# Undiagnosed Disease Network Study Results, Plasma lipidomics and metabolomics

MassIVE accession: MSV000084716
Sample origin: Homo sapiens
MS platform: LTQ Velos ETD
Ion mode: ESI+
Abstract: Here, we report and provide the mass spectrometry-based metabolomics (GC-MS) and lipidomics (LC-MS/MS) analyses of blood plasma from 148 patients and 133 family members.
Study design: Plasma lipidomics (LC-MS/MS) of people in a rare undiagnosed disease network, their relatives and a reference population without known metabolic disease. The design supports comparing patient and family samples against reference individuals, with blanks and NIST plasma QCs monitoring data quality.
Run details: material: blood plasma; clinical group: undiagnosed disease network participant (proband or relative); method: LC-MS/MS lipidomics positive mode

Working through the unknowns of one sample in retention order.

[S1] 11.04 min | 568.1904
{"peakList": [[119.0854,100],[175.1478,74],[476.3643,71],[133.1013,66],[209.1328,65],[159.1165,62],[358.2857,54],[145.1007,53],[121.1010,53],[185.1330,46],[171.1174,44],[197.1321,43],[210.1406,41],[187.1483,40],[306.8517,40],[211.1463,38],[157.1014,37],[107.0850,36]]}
Likely siloxane background ion. This scan alone may not settle the call. Confidence 0.93.

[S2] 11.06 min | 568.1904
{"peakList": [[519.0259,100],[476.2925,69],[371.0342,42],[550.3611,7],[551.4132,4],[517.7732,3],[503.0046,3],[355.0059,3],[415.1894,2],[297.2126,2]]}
Likely siloxane background ion. This scan alone may not settle the call. Confidence 0.93.

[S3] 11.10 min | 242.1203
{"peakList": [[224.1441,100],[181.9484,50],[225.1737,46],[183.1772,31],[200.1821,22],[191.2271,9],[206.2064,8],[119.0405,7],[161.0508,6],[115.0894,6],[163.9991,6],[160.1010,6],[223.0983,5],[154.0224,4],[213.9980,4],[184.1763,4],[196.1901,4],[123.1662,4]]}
Tentative composition C12H20NO2S+. This scan alone may not settle the call. Some main peaks are unassigned, so the spectrum may be mixed.

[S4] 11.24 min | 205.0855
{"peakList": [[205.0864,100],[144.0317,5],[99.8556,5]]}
The ion is C12H13O3+. This scan alone may not settle the call.

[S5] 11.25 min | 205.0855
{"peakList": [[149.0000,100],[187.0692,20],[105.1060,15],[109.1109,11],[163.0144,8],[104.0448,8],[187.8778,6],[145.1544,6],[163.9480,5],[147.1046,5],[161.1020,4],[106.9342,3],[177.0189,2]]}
Tentative composition C12H13O3+. This scan alone may not settle the call. Some main peaks are unassigned, so the spectrum may be mixed.

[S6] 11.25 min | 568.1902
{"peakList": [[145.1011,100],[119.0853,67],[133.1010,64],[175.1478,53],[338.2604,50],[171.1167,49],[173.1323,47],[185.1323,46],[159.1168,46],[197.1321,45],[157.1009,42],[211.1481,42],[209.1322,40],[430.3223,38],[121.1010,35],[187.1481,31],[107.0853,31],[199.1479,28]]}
Likely siloxane background ion. This scan alone may not settle the call. Confidence 0.93.

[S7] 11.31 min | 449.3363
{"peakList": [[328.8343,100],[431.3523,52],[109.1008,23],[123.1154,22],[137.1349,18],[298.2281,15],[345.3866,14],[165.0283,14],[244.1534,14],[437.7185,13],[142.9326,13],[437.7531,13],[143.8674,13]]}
The ion is C26H45N2O4+. This scan alone may not settle the call.

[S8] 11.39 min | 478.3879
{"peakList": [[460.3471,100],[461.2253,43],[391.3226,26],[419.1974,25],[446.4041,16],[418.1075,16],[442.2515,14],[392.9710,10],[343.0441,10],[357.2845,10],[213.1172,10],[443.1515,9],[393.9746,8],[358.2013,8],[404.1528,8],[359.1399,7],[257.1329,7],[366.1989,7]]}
Tentative composition C29H52NO4+. This scan alone may not settle the call. Some main peaks are unassigned, so the spectrum may be mixed.

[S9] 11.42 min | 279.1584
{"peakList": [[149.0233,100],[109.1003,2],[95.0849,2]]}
[M+H]+ of C16H22O4; a weak lead is Dibutyl phthalate, CCCCOC(=O)c1ccccc1C(=O)OCCCC or something close to it. Likely class: Benzene and substituted derivatives. Confidence 0.52.
Candidates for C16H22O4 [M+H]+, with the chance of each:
  Dibutyl phthalate, CCCCOC(=O)c1ccccc1C(=O)OCCCC, p=0.52
  Diisobutyl phthalate, CC(C)COC(=O)c1ccccc1C(=O)OCC(C)C, p=0.07
  MEHP, CCCCC(CC)COC(=O)c1ccccc1C(=O)O, p=0.05
  none of these, p=0.36
Fragment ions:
  149.0233 C8H5O3+

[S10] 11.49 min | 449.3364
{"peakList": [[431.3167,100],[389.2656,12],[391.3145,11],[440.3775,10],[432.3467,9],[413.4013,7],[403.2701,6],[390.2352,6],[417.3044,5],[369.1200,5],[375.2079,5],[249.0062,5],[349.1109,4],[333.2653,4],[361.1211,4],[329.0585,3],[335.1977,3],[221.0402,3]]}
Tentative composition C26H45N2O4+. This scan alone may not settle the call. Some main peaks are unassigned, so the spectrum may be mixed.

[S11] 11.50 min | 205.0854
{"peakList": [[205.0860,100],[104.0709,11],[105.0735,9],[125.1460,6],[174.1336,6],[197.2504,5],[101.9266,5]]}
Tentative composition C12H13O3+. This scan alone may not settle the call.

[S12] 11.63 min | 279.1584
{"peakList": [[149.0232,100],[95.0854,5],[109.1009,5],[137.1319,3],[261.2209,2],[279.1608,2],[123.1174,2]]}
[M+H]+ of C16H22O4; a weak lead is Dibutyl phthalate, CCCCOC(=O)c1ccccc1C(=O)OCCCC or something close to it. Likely class: Benzene and substituted derivatives. Confidence 0.52.
Candidates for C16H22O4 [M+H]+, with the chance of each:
  Dibutyl phthalate, CCCCOC(=O)c1ccccc1C(=O)OCCCC, p=0.52
  Diisobutyl phthalate, CC(C)COC(=O)c1ccccc1C(=O)OCC(C)C, p=0.07
  MEHP, CCCCC(CC)COC(=O)c1ccccc1C(=O)O, p=0.05
  none of these, p=0.36
Fragment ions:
  279.1608 C16H23O4+ precursor
  149.0232 C8H5O3+
  109.1009 C8H13+
  95.0854 C7H11+

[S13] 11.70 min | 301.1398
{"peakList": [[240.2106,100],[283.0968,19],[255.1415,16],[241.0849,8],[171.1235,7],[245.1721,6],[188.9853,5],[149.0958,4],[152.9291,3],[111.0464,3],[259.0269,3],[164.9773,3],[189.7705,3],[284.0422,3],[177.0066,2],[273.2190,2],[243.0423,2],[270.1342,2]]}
The ion is C16H22NaO4+. This scan alone may not settle the call.

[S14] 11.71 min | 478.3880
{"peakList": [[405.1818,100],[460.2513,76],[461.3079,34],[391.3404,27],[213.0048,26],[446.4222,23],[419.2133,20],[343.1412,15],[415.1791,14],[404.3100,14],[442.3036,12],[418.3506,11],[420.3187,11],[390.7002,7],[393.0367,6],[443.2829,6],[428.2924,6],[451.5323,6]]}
Tentative composition C29H52NO4+. This scan alone may not settle the call. Some main peaks are unassigned, so the spectrum may be mixed.

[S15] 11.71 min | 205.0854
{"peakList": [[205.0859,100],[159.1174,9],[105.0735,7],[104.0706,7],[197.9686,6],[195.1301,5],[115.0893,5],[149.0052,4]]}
Tentative composition C12H13O3+. This scan alone may not settle the call.
